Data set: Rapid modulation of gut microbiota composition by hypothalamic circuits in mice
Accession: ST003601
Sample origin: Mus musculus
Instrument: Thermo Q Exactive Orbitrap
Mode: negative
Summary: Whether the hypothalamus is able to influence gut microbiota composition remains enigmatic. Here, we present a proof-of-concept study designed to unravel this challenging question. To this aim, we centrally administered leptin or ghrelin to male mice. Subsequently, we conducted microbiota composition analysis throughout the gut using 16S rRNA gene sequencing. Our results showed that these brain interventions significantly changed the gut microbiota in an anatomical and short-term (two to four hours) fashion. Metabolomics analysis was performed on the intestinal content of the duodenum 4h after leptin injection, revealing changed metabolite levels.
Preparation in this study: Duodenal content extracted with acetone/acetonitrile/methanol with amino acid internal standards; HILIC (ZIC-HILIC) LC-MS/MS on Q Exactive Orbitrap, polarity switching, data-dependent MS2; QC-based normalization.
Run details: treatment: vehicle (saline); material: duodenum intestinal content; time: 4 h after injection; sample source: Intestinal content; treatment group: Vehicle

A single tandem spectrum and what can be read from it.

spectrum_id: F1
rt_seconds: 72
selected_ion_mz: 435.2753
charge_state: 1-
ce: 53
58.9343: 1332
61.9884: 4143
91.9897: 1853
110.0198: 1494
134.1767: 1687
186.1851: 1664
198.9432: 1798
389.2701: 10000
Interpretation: Ion formula probably C25H39O6-. Much of the strong signal is not assigned to this ion.
